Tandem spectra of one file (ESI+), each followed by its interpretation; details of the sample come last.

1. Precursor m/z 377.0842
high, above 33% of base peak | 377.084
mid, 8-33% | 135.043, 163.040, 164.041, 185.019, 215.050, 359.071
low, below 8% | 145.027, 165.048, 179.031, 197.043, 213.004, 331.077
[M+Na]+ of C16H18O9, probably Chlorogenic Acid, O=C(C=Cc1ccc(O)c(O)c1)OC1CC(O)(C(=O)O)CC(O)C1O. Likely class: Organooxygen compounds. It comes off at 2.1 min.
Chance of each structure for C16H18O9 [M+Na]+: Chlorogenic Acid, O=C(C=Cc1ccc(O)c(O)c1)OC1CC(O)(C(=O)O)CC(O)C1O (73%); Cryptochlorogenic acid, O=C(C=Cc1ccc(O)c(O)c1)OC1C(O)CC(O)(C(=O)O)CC1O (5%); 1-Caffeoylquinic acid, O=C(C=Cc1ccc(O)c(O)c1)OC1(C(=O)O)CC(O)C(O)C(O)C1 (3%); not listed (19%)
Fragment ions: 377.084 C16H18NaO9+ (precursor); 331.077 C15H16NaO7+ (loss of CH2O2); 213.004 C8H5O7+ (loss of C8H13NaO2); 179.031 C7H8NaO4+ (loss of C9H10O5); 163.040 C9H7O3+ caffeoyl acylium; 135.043 C8H7O2+ (piece *C=Cc1ccc(O)c(O)c1)

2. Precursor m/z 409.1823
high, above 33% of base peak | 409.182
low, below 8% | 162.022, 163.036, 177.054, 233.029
Best ion formula, uncertain: C19H30NaO8+. A better scan would help confirm this. It comes off at 2.2 min.
Chance of each structure for C19H30O8 [M+Na]+: CC(=O)C1OC1C1=C(C)CC(OC2OC(CO)C(O)C(O)C2O)CC1(C)C (11%); CC1=C(O)C(=O)CC(C)(C)C1C=CC(C)OC1OC(CO)C(O)C(O)C1O (7%); CC1=C(C=CC(C)OC2OC(CO)C(O)C(O)C2O)C(C)(C)CC(=O)C1O (5%); CC1=C(C=CC(C)OC2OC(CO)C(O)C(O)C2O)C(C)(C)C(O)C(=O)C1 (3%); not listed (74%)
Fragment ions: 409.182 C19H30NaO8+ (precursor); 233.029 C8H9O8+ (loss of C11H21Na); 177.054 C10H9O3+; 163.036 C7H8NaO3+

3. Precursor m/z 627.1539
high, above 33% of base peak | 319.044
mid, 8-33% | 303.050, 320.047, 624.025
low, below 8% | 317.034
[M+H]+ of C27H30O17; a weak lead is myricetin-3-rutinoside, CC1OC(OCC2OC(Oc3c(-c4cc(O)c(O)c(O)c4)oc4cc(O)cc(O)c4c3=O)C(O)C(O)C2O)C(O)C(O)C1O or something close to it. Likely class: Flavonoids. It comes off at 2.4 min.
Fragment ions: 319.044 C15H11O8+; 317.034 C8H13O13+; 303.050 C15H11O7+

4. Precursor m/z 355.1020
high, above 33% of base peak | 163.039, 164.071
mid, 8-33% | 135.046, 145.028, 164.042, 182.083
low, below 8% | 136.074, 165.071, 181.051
Tentatively Chlorogenic Acid, O=C(C=Cc1ccc(O)c(O)c1)OC1CC(O)(C(=O)O)CC(O)C1O (C16H18O9, [M+H]+). Likely class: Cinnamic acids and derivatives. It comes off at 0.6 min.
Chance of each structure for C16H18O9 [M+H]+: Chlorogenic Acid, O=C(C=Cc1ccc(O)c(O)c1)OC1CC(O)(C(=O)O)CC(O)C1O (57%); 1-Caffeoylquinic acid, O=C(C=Cc1ccc(O)c(O)c1)OC1(C(=O)O)CC(O)C(O)C(O)C1 (18%); Cryptochlorogenic acid, O=C(C=Cc1ccc(O)c(O)c1)OC1C(O)CC(O)(C(=O)O)CC1O (6%); not listed (19%)
Fragment ions: 181.051 C9H9O4+ (loss of C7H10O5); 163.039 C9H7O3+ (loss of C7H12O6); 145.028 C9H5O2+; 135.046 C8H7O2+

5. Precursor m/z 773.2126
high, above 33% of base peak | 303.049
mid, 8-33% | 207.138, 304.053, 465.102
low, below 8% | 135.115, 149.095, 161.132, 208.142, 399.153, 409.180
[M+H]+ of C33H40O21; a weak lead is Quercetin 3-galactoside-7-neohesperidoside, CC1OC(OC2C(Oc3cc(O)c4c(=O)c(OC5OC(CO)C(O)C(O)C5O)c(-c5ccc(O)c(O)c5)oc4c3)OC(CO)C(O)C2O)C(O)C(O)C1O or something close to it. Likely class: Flavonoids. It comes off at 2.3 min.
Fragment ions: 465.102 C21H21O12+; 409.180 C28H25O3+; 399.153 C15H27O12+; 303.049 C15H11O7+; 207.138 C13H19O2+; 161.132 C12H17+; 149.095 C10H13O+

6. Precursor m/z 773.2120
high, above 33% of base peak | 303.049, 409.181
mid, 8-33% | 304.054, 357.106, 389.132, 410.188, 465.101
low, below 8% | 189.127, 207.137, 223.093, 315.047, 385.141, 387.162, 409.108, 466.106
Likely quercetin 3-rutinoside-7-galactoside, CC1OC(OCC2OC(Oc3c(-c4ccc(O)c(O)c4)oc4cc(OC5OC(CO)C(O)C(O)C5O)cc(O)c4c3=O)C(O)C(O)C2O)C(O)C(O)C1O or a close isomer (C33H40O21, [M+H]+). Likely class: Flavonoids. It comes off at 2.2 min.
Chance of each structure for C33H40O21 [M+H]+: quercetin-3-O-glc-1-3-rham-1-6-glucoside, CC1OC(OCC2OC(Oc3c(-c4ccc(O)c(O)c4)oc4cc(O)cc(O)c4c3=O)C(O)C(O)C2O)C(O)C(OC2OC(CO)C(O)C(O)C2O)C1O (6%); CC1OC(OC2C(Oc3c(-c4ccc(O)c(O)c4)oc4cc(OC5OC(CO)C(O)C(O)C5O)cc(O)c4c3=O)OC(CO)C(O)C2O)C(O)C(O)C1O (3%); quercetin 3-rutinoside-7-galactoside, CC1OC(OCC2OC(Oc3c(-c4ccc(O)c(O)c4)oc4cc(OC5OC(CO)C(O)C(O)C5O)cc(O)c4c3=O)C(O)C(O)C2O)C(O)C(O)C1O (3%); not listed (88%)
Fragment ions: 465.101 C21H21O12+; 409.181 C28H25O3+; 409.108 C26H17O5+; 385.141 C25H21O4+; 357.106 C12H21O12+; 303.049 C15H11O7+; 207.137 C13H19O2+; 189.127 C13H17O+

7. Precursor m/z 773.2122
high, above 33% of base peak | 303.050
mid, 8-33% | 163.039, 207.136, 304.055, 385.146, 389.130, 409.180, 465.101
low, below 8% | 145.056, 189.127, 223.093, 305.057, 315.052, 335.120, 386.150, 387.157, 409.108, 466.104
[M+H]+ of C33H40O21; a weak lead is CC1OC(OCC2OC(Oc3cc(O)c4c(=O)c(OC5OC(CO)C(O)C(O)C5O)c(-c5ccc(O)c(O)c5)oc4c3)C(O)C(O)C2O)C(O)C(O)C1O or something close to it. Likely class: Flavonoids. It comes off at 2.1 min.
Fragment ions: 465.101 C21H21O12+; 409.180 C28H25O3+; 409.108 C26H17O5+; 387.157 C25H23O4+; 385.146 C25H21O4+; 335.120 C10H23O12+; 315.052 C16H11O7+; 303.050 C15H11O7+; 189.127 C13H17O+; 163.039 C9H7O3+

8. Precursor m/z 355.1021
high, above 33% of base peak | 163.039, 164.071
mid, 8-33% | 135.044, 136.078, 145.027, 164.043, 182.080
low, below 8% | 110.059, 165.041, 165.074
Tentatively Chlorogenic Acid, O=C(C=Cc1ccc(O)c(O)c1)OC1CC(O)(C(=O)O)CC(O)C1O (C16H18O9, [M+H]+). Much of the strong signal is not assigned to this ion. It comes off at 0.5 min.

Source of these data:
Organism or sample type: Solanum lycopersicum
Instrument: maXis
Sample: method: maXis QTOF, C18, positive mode; material: petiole
Data set: 3D Nightshade MaXis
MassIVE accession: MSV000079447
